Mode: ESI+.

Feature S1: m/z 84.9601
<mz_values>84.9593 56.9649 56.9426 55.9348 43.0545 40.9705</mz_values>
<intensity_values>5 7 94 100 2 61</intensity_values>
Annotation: Likely inorganic or metal-containing ion. Estimated probability 0.80.

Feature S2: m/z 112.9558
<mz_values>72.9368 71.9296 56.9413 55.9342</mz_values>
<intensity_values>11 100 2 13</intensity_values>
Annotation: Likely inorganic or metal-containing ion. Estimated probability 0.80.

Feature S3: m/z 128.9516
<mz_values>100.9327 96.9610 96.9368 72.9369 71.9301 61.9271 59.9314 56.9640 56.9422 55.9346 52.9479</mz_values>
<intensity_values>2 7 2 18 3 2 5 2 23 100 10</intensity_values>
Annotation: Likely inorganic or metal-containing ion. Estimated probability 0.80.

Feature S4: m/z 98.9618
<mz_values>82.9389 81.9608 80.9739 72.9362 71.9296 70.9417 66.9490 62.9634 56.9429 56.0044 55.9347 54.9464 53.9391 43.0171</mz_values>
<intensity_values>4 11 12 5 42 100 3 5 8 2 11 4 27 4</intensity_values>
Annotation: Likely inorganic or metal-containing ion. Estimated probability 0.80.

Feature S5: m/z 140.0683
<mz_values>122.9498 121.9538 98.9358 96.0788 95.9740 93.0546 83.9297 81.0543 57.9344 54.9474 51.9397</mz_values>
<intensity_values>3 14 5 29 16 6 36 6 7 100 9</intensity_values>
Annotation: Precursor loses CO2 to 96.0788. Low-mass fragments fit 93.0546 C3H9O3+.

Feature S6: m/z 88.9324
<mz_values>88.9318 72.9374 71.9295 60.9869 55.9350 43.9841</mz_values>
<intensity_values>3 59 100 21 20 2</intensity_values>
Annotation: Likely inorganic or metal-containing ion. Estimated probability 0.80.

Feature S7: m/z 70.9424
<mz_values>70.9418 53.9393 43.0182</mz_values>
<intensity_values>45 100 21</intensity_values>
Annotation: Likely inorganic or metal-containing ion. Estimated probability 0.80.

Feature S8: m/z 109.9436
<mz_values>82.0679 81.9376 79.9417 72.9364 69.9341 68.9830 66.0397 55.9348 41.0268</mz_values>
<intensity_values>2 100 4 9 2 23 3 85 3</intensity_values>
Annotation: Likely inorganic or metal-containing ion. Estimated probability 0.80.

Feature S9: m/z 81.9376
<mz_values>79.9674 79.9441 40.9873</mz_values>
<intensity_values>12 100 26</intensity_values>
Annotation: Likely inorganic or metal-containing ion. This scan alone may not settle the call. Estimated probability 0.78.

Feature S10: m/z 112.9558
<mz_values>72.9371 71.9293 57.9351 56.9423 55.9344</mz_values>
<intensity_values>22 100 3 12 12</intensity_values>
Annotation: Likely inorganic or metal-containing ion. Estimated probability 0.80.

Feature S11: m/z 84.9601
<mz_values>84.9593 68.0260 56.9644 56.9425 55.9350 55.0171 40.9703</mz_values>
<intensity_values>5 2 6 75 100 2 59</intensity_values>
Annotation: Likely inorganic or metal-containing ion. Estimated probability 0.80.

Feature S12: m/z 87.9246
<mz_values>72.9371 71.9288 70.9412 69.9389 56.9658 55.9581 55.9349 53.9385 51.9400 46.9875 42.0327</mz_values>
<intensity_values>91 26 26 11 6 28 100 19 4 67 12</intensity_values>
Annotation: Likely inorganic or metal-containing ion. Estimated probability 0.80.

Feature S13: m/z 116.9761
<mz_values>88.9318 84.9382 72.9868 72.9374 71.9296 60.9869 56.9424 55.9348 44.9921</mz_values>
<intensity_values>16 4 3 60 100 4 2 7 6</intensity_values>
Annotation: Likely inorganic or metal-containing ion. Estimated probability 0.80.

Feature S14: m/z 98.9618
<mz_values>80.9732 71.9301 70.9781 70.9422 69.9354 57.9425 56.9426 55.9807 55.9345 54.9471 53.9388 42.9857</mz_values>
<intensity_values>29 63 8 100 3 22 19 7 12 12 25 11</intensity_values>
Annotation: Likely inorganic or metal-containing ion. Estimated probability 0.80.

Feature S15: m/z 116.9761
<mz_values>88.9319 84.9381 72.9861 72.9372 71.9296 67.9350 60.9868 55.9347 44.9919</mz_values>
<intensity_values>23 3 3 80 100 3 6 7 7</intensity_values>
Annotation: Likely inorganic or metal-containing ion. Estimated probability 0.80.

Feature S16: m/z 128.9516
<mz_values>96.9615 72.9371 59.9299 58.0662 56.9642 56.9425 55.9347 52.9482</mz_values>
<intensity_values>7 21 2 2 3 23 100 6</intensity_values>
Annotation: Likely inorganic or metal-containing ion. Estimated probability 0.80.

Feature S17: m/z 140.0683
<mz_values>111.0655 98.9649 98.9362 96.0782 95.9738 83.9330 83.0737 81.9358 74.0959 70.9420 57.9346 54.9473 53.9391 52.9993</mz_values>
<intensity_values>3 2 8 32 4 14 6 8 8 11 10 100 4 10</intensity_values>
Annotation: Best ion formula, uncertain: C5H11NNaO2+. The call may need more than this one scan. Much of the strong signal is not assigned to this ion.

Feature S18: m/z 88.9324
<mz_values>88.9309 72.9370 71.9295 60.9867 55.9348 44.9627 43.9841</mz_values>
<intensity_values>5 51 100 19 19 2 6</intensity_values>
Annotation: Likely inorganic or metal-containing ion. Estimated probability 0.80.

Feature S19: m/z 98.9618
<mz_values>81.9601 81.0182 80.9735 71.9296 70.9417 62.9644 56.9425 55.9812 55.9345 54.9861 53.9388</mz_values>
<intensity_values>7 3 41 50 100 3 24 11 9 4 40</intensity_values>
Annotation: Likely inorganic or metal-containing ion. Estimated probability 0.80.

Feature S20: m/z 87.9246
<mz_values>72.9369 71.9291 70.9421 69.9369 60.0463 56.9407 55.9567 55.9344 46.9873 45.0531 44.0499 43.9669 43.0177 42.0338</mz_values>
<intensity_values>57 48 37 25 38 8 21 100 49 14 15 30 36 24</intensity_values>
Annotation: Likely inorganic or metal-containing ion. Estimated probability 0.80.

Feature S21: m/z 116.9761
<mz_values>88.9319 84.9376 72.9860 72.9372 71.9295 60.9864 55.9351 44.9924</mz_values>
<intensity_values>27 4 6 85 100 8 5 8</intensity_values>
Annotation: Likely inorganic or metal-containing ion. Estimated probability 0.80.

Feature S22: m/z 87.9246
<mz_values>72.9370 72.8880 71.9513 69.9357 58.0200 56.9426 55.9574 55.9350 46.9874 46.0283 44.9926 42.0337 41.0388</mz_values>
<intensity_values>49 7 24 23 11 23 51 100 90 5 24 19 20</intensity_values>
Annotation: Likely inorganic or metal-containing ion. Estimated probability 0.80.

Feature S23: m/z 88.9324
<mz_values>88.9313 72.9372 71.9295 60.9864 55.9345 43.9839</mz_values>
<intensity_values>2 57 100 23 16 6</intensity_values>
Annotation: Likely inorganic or metal-containing ion. Estimated probability 0.80.

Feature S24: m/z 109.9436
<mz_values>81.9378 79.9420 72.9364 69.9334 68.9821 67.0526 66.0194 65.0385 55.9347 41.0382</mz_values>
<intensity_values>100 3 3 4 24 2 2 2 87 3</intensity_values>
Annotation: Likely inorganic or metal-containing ion. Estimated probability 0.80.

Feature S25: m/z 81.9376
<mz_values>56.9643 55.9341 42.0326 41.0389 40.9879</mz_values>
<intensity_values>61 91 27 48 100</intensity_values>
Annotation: Likely inorganic or metal-containing ion. Estimated probability 0.65.

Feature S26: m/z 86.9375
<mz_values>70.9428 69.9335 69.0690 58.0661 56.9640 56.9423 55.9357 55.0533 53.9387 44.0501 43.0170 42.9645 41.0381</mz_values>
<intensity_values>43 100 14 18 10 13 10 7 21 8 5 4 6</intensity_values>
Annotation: No annotation.

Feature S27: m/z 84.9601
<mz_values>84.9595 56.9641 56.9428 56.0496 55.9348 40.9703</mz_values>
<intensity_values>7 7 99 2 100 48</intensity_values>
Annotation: Likely inorganic or metal-containing ion. Estimated probability 0.80.

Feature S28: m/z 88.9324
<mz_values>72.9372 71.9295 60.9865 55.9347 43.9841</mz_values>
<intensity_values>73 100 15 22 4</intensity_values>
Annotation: Likely inorganic or metal-containing ion. Estimated probability 0.80.

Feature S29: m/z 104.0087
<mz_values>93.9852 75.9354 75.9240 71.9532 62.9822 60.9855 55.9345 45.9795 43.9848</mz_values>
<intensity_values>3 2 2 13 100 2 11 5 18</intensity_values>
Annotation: Likely inorganic or metal-containing ion. Estimated probability 0.80.

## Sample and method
Sample origin: Homo sapiens
Instrument: 6545 Q-TOF LC/MS
Run details: dose: 15 uL injection
Title: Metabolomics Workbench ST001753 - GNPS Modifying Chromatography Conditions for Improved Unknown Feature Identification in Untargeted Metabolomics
